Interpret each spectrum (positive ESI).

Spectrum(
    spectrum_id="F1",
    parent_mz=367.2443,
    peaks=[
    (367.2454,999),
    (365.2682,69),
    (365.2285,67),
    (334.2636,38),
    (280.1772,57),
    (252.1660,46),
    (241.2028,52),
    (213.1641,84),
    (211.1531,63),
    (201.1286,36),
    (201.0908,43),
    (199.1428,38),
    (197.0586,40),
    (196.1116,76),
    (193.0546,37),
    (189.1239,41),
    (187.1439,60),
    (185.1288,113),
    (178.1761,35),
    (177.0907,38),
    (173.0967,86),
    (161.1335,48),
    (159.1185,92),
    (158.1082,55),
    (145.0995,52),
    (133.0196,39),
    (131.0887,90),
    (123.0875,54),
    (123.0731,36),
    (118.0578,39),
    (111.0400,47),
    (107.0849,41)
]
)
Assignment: Ion formula probably C19H36NaO5+. Another ion of the same compound would help confirm this. Retention 5.0 min.

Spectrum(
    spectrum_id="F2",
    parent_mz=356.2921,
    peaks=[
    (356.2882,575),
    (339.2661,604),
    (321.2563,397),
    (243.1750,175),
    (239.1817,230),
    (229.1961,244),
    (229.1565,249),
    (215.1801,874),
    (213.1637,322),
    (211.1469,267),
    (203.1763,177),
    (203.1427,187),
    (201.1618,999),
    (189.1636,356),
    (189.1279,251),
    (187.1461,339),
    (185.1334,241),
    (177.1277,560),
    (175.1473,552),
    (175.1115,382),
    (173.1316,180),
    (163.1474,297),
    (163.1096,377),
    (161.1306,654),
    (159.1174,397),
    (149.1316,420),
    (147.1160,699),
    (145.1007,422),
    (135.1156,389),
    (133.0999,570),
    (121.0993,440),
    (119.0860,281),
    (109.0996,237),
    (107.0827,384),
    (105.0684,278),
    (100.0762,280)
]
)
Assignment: Precursor loses NH3 to 339.2661. By mass alone: 173.1316 C13H17+, 163.1474 C12H19+, 149.1316 C11H17+, 147.1160 C11H15+, 145.1007 C11H13+, 135.1156 C10H15+, 133.0999 C10H13+. Formula: undetermined. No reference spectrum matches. Retention 5.1 min.

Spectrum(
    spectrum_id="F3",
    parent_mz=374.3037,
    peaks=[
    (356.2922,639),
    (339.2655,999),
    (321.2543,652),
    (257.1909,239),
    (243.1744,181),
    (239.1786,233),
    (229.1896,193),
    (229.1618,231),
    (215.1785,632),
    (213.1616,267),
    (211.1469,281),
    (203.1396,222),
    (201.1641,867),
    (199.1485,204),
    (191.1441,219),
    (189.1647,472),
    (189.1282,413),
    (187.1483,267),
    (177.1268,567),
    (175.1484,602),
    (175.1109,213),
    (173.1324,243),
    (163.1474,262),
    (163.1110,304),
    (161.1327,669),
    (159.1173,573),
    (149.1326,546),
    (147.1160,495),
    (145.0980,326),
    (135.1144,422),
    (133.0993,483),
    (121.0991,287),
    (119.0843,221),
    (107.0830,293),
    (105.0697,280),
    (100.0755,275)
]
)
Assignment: The ion is C24H40NO2+. Another ion of the same compound would help confirm this. Retention 5.1 min.

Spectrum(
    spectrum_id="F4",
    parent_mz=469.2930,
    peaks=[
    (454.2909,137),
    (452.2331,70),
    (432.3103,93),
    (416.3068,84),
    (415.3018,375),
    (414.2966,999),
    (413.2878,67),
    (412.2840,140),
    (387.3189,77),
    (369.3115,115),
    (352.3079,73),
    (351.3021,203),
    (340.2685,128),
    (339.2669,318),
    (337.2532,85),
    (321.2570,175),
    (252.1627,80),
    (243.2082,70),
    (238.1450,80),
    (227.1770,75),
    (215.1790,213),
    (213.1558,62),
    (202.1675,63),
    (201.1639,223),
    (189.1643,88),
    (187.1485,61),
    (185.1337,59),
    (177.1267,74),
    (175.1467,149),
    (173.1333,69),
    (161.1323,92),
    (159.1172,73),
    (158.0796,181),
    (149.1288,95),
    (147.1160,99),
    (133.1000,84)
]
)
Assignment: Ion formula probably C29H41O5+. Another ion of the same compound would help confirm this. Some main peaks are unassigned, so the spectrum may be mixed. Retention 5.2 min.

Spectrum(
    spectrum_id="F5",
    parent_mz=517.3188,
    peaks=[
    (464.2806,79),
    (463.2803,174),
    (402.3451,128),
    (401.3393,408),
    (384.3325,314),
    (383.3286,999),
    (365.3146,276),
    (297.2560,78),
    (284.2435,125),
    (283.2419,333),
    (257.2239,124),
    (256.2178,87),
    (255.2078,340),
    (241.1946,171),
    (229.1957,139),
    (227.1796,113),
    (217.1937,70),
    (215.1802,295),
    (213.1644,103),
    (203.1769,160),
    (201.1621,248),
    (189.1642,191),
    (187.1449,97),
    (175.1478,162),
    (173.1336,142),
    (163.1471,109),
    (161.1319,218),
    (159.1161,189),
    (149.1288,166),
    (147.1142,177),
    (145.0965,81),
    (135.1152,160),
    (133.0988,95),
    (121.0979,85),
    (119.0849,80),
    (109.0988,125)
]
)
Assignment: The ion is C27H49O7S+. This scan alone may not settle the call. Some main peaks are unassigned, so the spectrum may be mixed. Retention 5.2 min.

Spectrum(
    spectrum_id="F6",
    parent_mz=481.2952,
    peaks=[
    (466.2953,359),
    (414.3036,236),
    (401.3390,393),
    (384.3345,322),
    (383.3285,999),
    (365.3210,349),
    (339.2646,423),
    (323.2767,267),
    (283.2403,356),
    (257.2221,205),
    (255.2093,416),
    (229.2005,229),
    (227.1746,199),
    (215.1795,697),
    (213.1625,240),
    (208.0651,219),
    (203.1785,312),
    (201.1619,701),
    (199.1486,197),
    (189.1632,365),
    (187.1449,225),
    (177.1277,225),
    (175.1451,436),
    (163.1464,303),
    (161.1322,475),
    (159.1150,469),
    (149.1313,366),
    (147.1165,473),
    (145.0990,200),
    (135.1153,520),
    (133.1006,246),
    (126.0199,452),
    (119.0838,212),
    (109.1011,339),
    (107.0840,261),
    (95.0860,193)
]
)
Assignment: Ion formula probably C27H45O5S+. Confidence 0.67. Retention 5.2 min.
Assigned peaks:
  401.3390 = C27H45O2+
  383.3285 = C27H43O+
  365.3210 = C24H45S+
  283.2403 = C21H31+
  255.2093 = C19H27+
  213.1625 = C16H21+
  203.1785 = C15H23+
  201.1619 = C15H21+
  189.1632 = C14H21+
  163.1464 = C12H19+
  161.1322 = C12H17+
  159.1150 = C12H15+
  149.1313 = C11H17+
  147.1165 = C11H15+
  135.1153 = C10H15+
  133.1006 = C10H13+
  109.1011 = C8H13+
  107.0840 = C8H11+
  95.0860 = C7H11+

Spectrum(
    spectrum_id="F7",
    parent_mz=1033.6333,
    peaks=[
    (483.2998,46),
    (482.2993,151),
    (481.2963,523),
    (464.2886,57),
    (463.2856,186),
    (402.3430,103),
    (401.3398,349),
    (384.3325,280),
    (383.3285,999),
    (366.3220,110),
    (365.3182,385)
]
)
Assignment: Ion formula probably C54H97O14S2+. Confidence 0.57. Retention 5.3 min.
Assigned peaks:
  401.3398 = C27H45O2+
  383.3285 = C27H43O+
  365.3182 = C27H41+

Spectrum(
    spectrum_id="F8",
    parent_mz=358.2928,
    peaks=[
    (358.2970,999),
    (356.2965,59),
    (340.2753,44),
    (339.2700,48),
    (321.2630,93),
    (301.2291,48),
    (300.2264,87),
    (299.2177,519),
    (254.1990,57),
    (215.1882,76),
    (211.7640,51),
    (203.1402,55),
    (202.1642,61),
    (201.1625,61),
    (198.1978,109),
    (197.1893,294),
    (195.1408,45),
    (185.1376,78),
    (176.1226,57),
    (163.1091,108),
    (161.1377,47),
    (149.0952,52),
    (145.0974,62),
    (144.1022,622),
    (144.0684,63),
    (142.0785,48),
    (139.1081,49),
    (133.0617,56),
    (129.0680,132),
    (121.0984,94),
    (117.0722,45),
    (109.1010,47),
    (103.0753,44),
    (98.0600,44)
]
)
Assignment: By mass alone: 109.1010 C8H13+, 103.0753 C5H11O2+, 98.0600 C5H8NO+. Formula: undetermined. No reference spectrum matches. Retention 5.3 min.

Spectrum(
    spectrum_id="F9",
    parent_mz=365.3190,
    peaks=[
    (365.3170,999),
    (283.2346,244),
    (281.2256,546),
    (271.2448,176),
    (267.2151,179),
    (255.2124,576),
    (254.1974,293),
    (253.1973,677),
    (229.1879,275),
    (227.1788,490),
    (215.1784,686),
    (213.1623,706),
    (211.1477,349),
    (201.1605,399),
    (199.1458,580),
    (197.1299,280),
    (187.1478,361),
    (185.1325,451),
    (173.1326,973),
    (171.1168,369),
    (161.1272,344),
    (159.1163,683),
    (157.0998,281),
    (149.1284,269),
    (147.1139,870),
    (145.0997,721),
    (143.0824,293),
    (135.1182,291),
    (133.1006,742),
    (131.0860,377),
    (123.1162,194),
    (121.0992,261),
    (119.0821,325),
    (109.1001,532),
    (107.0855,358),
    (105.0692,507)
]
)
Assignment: Ion formula probably C27H41+. Retention 5.3 min.

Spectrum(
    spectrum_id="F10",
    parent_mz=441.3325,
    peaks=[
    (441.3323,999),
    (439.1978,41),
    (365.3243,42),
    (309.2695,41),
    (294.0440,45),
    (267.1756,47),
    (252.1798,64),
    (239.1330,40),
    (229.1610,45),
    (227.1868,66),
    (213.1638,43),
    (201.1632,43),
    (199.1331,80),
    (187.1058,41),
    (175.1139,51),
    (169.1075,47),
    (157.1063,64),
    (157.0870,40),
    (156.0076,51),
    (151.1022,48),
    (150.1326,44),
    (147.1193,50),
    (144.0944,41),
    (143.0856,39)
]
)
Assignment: Ion formula probably C27H46NaO3+. This scan alone may not settle the call. Retention 5.3 min.

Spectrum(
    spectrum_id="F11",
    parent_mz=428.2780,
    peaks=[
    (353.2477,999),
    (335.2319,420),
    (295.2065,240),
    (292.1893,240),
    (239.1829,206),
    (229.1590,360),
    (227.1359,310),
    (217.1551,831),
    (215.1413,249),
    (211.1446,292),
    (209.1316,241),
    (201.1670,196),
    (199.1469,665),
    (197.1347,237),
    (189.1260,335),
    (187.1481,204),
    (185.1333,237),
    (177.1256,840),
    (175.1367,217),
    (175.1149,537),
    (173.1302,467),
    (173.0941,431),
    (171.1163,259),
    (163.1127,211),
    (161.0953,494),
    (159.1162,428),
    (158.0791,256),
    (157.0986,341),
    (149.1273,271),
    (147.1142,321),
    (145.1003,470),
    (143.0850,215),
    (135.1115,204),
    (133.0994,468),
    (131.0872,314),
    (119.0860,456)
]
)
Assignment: By mass alone: 171.1163 C13H15+, 159.1162 C12H15+, 149.1273 C6H17N2O2+, 145.1003 C11H13+, 143.0850 C11H11+, 135.1115 C5H15N2O2+. Formula: undetermined. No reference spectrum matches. Retention 5.4 min.

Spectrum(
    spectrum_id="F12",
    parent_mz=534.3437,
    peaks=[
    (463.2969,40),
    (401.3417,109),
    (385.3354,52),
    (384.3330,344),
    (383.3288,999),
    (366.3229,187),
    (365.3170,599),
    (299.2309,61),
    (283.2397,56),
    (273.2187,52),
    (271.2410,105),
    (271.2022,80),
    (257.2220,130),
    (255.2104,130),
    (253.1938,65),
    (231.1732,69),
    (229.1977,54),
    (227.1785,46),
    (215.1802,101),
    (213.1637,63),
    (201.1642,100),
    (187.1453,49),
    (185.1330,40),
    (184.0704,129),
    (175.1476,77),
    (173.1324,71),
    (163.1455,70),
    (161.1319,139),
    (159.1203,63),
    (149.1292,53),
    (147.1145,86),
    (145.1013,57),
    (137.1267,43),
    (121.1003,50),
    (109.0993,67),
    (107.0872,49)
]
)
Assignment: The ion is C27H52NO7S+. This scan alone may not settle the call. Retention 5.4 min.

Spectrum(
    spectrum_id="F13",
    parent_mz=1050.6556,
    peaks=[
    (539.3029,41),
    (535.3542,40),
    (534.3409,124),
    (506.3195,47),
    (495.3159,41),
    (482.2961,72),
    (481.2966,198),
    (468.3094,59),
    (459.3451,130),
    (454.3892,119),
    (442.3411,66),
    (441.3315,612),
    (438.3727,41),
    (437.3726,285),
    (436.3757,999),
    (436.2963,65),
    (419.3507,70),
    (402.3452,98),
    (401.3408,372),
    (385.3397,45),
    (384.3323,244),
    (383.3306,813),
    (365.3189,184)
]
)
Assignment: Ion C54H100NO14S2+, likely [2M+NH4]+ of C27H48O7S; structure open. Class: Steroids and steroid derivatives. Another ion of the same compound would help confirm this. Confidence 0.89. Retention 5.4 min.
Assigned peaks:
  482.2961 = C23H48NO5S2+
  459.3451 = C29H47O4+
  436.3757 = C27H50NO3+
  436.2963 = C32H38N+
  419.3507 = C27H47O3+
  365.3189 = C27H41+

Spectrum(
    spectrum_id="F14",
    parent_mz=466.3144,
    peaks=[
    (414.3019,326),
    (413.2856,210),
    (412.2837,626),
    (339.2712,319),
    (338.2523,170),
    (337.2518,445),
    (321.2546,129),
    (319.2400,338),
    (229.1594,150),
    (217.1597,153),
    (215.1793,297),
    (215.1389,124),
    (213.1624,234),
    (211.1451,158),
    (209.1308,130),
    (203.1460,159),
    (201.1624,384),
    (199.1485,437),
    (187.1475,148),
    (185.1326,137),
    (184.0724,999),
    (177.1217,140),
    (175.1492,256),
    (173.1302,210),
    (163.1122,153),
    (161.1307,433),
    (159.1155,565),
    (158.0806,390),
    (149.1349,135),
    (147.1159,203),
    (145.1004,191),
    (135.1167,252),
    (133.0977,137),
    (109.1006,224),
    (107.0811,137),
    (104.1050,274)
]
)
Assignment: Precursor loses 3 H2O to 412.2837. Formula candidates: C26H44NO6+ (score 0.64, explains 67%). Under C26H44NO6+: fragments: 412.2837 C26H38NO3+, 337.2518 C24H33O+, 321.2546 C24H33+, 319.2400 C24H31+, 215.1793 C16H23+, 213.1624 C16H21+, 209.1308 C16H17+, 201.1624 C15H21+, 187.1475 C14H19+, 161.1307 C12H17+, 159.1155 C12H15+, 158.0806 C7H12NO3+, 147.1159 C11H15+, 145.1004 C11H13+, 135.1167 C10H15+, 109.1006 C8H13+. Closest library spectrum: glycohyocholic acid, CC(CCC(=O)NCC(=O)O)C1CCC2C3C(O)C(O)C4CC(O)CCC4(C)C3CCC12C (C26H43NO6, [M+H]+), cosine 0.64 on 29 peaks; too weak to name it. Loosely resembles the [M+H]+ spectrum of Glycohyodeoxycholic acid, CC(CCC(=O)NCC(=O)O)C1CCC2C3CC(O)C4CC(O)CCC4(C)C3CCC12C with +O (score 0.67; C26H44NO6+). Retention 5.5 min.

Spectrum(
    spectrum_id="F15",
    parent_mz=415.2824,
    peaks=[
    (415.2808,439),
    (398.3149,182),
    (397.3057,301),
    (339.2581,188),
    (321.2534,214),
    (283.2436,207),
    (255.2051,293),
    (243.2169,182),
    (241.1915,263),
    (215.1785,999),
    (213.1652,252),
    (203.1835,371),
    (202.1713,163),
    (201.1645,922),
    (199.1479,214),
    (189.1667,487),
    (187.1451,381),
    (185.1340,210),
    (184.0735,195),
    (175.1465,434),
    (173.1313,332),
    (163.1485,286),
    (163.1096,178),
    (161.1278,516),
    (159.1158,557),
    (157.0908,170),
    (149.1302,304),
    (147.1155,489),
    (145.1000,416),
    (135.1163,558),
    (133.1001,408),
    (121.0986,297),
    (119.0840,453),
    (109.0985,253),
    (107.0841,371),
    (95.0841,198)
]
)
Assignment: [M+Na]+ of C24H40O4; a weak lead is ChenoDeoxyCholic acid, CC(CCC(=O)O)C1CCC2C3C(O)CC4CC(O)CCC4(C)C3CCC12C or something close to it. This scan alone may not settle the call. Confidence 0.61. Retention 5.6 min.
Possible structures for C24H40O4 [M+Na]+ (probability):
  Hyodeoxycholic acid, CC(CCC(=O)O)C1CCC2C3CC(O)C4CC(O)CCC4(C)C3CCC12C (9%)
  Deoxycholic acid, CC(CCC(=O)O)C1CCC2C3CCC4CC(O)CCC4(C)C3CC(O)C12C (4%)
  ChenoDeoxyCholic acid, CC(CCC(=O)O)C1CCC2C3C(O)CC4CC(O)CCC4(C)C3CCC12C (3%)
  not listed (84%)
Assigned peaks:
  415.2808 = precursor
  215.1785 = C16H23+
  202.1713 = C15H22+•
  199.1479 = C15H19+
  175.1465 = C13H19+
  173.1313 = C13H17+
  159.1158 = C12H15+
  147.1155 = C11H15+
  145.1000 = C11H13+
  135.1163 = C10H15+
  133.1001 = C10H13+
  119.0840 = C9H11+
  107.0841 = C8H11+
  95.0841 = C7H11+

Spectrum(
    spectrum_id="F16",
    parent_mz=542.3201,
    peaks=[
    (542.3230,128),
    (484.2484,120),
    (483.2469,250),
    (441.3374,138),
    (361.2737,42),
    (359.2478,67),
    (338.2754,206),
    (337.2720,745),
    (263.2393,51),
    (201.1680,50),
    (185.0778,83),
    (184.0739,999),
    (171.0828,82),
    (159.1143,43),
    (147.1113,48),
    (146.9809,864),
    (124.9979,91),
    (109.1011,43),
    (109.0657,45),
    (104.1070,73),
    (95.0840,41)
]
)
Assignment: Ion formula probably C26H50NNaO7P+. Confidence 0.87. Retention 5.7 min.
Assigned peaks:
  542.3230 = precursor
  483.2469 = C23H41NaO7P+
  361.2737 = C23H37O3+
  337.2720 = C21H37O3+
  184.0739 = C12H10NO+
  146.9809 = C2H5NaO4P+
  109.1011 = C8H13+
  104.1070 = C5H14NO+

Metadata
Source given for the study: animalia
Acquired on: maXis
Preparation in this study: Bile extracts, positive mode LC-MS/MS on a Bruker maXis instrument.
Method: positive mode LC-MS/MS, maXis
Material: bile
Dataset: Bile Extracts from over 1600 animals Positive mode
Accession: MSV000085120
